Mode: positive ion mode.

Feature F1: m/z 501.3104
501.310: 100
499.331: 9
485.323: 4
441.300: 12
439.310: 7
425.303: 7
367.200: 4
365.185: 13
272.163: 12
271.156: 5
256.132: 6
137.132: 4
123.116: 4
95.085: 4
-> Formula candidates: C32H41N2O3+ (score 0.64, explains 81%). If right, neutral C32H40N2O3, [M+H]+. Assuming C32H41N2O3+: fragments: 439.310 C31H39N2+, 367.200 C22H27N2O3+, 365.185 C22H25N2O3+, 272.163 C17H22NO2+, 256.132 C16H18NO2+, 137.132 C10H17+, 123.116 C9H15+, 95.085 C7H11+. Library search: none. RT 10.3 min.

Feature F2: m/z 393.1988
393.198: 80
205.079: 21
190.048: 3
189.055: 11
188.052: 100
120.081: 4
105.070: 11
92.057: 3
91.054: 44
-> Best ion formula, uncertain: C24H29N2OS+. RT 10.3 min.
Assigned peaks: 393.198 C24H29N2OS+ (precursor); 205.079 C11H13N2S+; 188.052 C11H10NS+; 105.070 C8H9+; 91.054 C7H7+

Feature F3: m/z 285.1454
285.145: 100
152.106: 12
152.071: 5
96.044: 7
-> Ion formula C16H22NaO3+; adduct and structure open. Another ion of the same compound would help confirm this. RT 10.3 min.

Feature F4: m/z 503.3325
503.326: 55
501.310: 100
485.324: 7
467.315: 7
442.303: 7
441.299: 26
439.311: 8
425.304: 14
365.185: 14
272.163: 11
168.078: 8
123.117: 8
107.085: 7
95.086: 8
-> Low-mass fragments fit 123.117 C9H15+, 107.085 C8H11+, 95.086 C7H11+. No formula scored well. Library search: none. RT 10.4 min.

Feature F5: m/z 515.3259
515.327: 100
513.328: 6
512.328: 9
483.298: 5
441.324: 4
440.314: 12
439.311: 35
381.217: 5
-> Precursor loses CH4O to 483.298. Formula candidates: C33H43N2O3+ (score 0.37, explains 75%). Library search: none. RT 10.4 min.

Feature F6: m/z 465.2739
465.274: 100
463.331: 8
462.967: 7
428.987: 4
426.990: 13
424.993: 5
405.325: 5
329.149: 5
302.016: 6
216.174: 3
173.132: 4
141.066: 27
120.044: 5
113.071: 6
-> Low-mass fragments fit 173.132 C13H17+, 141.066 C6H9N2O2+, 113.071 C5H9N2O+. No formula scored well. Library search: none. RT 10.4 min.

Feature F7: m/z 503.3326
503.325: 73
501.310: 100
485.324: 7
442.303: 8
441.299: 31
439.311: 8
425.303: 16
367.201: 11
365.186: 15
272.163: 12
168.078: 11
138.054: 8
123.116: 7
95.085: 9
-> Low-mass fragments fit 123.116 C9H15+, 95.085 C7H11+. No formula scored well. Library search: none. RT 10.4 min.

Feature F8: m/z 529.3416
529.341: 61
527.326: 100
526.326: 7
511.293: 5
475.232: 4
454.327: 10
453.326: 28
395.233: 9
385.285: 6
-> Formula candidates: C34H45N2O3+ (score 0.34, explains 68%). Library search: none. RT 10.4 min.

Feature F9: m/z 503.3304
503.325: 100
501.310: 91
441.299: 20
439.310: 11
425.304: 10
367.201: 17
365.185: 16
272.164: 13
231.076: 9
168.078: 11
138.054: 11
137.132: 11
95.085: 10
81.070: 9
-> Low-mass fragments fit 137.132 C10H17+, 95.085 C7H11+, 81.070 C6H9+. No formula scored well. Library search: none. RT 10.4 min.

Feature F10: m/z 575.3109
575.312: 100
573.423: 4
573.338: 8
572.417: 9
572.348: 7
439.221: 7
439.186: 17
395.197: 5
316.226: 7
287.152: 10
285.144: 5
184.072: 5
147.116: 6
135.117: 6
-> Best ion formula, uncertain: C34H43N2O6+. RT 10.4 min.
Assigned peaks: 575.312 C34H43N2O6+ (precursor); 439.221 C25H31N2O5+; 439.186 C24H27N2O6+; 395.197 C23H27N2O4+; 316.226 C20H30NO2+; 287.152 C17H21NO3+•; 285.144 C13H21N2O5+; 184.072 C9H12O4+•; 147.116 C11H15+

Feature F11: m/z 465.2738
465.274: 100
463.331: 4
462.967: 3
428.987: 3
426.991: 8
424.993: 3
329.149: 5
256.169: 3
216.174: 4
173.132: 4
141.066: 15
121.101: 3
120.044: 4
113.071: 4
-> Low-mass fragments fit 173.132 C13H17+, 141.066 C6H9N2O2+, 113.071 C5H9N2O+. No formula scored well. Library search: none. RT 10.4 min.

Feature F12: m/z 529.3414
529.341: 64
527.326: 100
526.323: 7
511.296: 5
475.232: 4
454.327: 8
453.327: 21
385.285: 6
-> Formula candidates: C34H45N2O3+ (score 0.22, explains 63%). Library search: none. RT 10.5 min.

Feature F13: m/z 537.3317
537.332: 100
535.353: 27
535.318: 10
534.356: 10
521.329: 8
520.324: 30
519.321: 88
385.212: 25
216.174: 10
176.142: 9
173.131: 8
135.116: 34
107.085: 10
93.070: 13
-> Precursor loses H2O to 519.321. Low-mass fragments fit 107.085 C8H11+, 93.070 C7H9+. No formula scored well. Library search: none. RT 10.5 min.

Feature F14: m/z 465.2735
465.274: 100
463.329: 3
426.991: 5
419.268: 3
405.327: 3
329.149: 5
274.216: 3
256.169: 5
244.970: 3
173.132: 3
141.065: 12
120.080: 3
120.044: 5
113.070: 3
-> Precursor loses CH2O2 to 419.268. Low-mass fragments fit 173.132 C13H17+, 141.065 C6H9N2O2+, 120.080 C8H10N+, 113.070 C5H9N2O+. Commonly read as 120.080 (phenylalanine immonium), though other structures fit. No formula scored well. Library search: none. RT 10.5 min.

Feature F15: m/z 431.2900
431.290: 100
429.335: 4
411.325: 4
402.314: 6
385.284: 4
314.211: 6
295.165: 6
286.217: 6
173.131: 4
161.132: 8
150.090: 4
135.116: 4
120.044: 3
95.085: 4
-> C25H39N2O4+; most likely C25H38N2O4 as [M+H]+. No structure assigned. RT 10.5 min.
Assigned peaks: 431.290 C25H39N2O4+ (precursor); 385.284 C24H37N2O2+ (CH2O2 lost); 314.211 C20H28NO2+; 295.165 C15H23N2O4+; 286.217 C19H28NO+; 173.131 C13H17+; 161.132 C12H17+; 150.090 C9H12NO+; 120.044 C7H6NO+; 95.085 C7H11+

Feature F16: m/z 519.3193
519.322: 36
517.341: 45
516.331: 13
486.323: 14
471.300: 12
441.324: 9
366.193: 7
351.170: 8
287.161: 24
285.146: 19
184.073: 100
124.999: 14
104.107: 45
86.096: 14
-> Low-mass fragments fit 104.107 C5H14NO+, 86.096 C5H12N+. Commonly read as 104.107 (choline), though other structures fit. No formula scored well. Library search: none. RT 10.6 min.

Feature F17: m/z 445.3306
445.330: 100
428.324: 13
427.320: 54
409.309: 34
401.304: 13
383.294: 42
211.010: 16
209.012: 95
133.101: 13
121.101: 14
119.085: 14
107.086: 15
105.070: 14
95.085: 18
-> Ion formula C28H45O4+; adduct and structure open. RT 10.6 min.
Assigned peaks: 445.330 C28H45O4+ (precursor); 427.320 C28H43O3+ (H2O lost); 409.309 C28H41O2+ (2 H2O lost); 401.304 C26H41O3+ (C2H4O lost); 383.294 C26H39O2+ (C2H6O2 lost); 133.101 C10H13+; 119.085 C9H11+; 107.086 C8H11+; 105.070 C8H9+; 95.085 C7H11+

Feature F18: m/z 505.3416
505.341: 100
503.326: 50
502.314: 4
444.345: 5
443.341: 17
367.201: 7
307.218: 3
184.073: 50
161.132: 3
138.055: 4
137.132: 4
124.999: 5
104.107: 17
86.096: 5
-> Low-mass fragments fit 161.132 C12H17+, 138.055 C7H8NO2+, 137.132 C10H17+, 104.107 C5H14NO+, 86.096 C5H12N+. Commonly read as 104.107 (choline), though other structures fit. No formula scored well. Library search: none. RT 10.6 min.

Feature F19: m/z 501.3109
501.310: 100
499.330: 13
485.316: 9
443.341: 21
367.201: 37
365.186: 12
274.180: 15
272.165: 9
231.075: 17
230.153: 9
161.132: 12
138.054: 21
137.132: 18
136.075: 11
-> Low-mass fragments fit 161.132 C12H17+, 137.132 C10H17+. No formula scored well. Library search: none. RT 10.6 min.

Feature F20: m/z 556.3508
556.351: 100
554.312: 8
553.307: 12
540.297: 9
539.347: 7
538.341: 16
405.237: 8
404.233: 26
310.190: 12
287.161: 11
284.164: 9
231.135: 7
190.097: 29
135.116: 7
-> Precursor loses H2O to 538.341. No formula scored well. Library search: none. RT 10.6 min.

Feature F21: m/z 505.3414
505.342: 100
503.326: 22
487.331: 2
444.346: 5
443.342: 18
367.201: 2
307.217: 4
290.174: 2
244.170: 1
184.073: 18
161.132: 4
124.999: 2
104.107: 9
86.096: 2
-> Precursor loses H2O to 487.331. Low-mass fragments fit 161.132 C12H17+, 104.107 C5H14NO+, 86.096 C5H12N+. Commonly read as 104.107 (choline), though other structures fit. No formula scored well. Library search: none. RT 10.6 min.

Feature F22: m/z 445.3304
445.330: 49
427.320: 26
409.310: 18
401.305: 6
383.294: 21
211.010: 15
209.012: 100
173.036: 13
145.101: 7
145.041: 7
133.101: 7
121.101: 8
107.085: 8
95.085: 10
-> Ion formula C28H45O4+; adduct and structure open. Some main peaks are unassigned, so the spectrum may be mixed. RT 10.6 min.

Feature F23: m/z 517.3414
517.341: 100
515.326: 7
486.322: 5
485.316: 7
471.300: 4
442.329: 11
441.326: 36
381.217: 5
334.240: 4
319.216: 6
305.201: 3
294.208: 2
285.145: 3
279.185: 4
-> Precursor loses CH4O to 485.316, C2H6O to 471.300. Formula candidates: C33H45N2O3+ (score 0.50, explains 87%). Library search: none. RT 10.7 min.

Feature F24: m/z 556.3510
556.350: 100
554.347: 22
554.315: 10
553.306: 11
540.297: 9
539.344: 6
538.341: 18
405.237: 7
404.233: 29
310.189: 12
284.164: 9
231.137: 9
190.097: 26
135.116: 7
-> Precursor loses H2O to 538.341. No formula scored well. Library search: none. RT 10.7 min.

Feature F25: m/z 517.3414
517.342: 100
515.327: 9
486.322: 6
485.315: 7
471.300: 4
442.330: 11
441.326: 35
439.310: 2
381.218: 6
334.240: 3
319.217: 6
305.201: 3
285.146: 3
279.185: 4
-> Precursor loses CH4O to 485.315, C2H6O to 471.300. Formula candidates: C33H45N2O3+ (score 0.49, explains 90%). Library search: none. RT 10.7 min.

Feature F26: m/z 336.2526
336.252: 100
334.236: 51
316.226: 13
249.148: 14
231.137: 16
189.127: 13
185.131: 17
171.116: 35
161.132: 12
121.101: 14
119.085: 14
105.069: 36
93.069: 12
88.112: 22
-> C20H34NO3+; most likely C20H33NO3 as [M+H]+. No structure assigned. RT 10.7 min.
Assigned peaks: 336.252 C20H34NO3+ (precursor); 249.148 C15H21O3+ (C5H13N lost); 189.127 C13H17O+; 171.116 C13H15+; 161.132 C12H17+; 119.085 C9H11+; 105.069 C8H9+; 93.069 C7H9+; 88.112 C5H14N+

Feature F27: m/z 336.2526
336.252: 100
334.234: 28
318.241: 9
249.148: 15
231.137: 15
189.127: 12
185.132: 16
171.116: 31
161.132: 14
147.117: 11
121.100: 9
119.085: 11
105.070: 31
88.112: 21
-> C20H34NO3+; most likely C20H33NO3 as [M+H]+. No structure assigned. RT 10.7 min.
Assigned peaks: 336.252 C20H34NO3+ (precursor); 318.241 C20H32NO2+ (H2O lost); 249.148 C15H21O3+ (C5H13N lost); 189.127 C13H17O+; 171.116 C13H15+; 161.132 C12H17+; 147.117 C11H15+; 119.085 C9H11+; 105.070 C8H9+; 88.112 C5H14N+

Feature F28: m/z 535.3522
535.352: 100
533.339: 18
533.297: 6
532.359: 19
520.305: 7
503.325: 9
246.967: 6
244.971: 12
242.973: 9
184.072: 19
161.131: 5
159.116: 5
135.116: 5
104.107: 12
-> Precursor loses CH4O to 503.325. Low-mass fragments fit 104.107 C5H14NO+. Commonly read as 104.107 (choline), though other structures fit. No formula scored well. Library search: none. RT 10.8 min.

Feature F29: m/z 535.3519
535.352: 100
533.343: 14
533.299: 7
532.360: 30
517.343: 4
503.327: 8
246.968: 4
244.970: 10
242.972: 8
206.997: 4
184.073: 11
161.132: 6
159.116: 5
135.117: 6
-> Precursor loses CH4O to 503.327. Low-mass fragments fit 161.132 C12H17+. No formula scored well. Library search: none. RT 10.8 min.

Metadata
Sample origin: Dysidea (sponge)
Material: frozen sponge tissue
Extract: dichloromethane-methanol (1:1)
Setting: Solomon Islands
Method: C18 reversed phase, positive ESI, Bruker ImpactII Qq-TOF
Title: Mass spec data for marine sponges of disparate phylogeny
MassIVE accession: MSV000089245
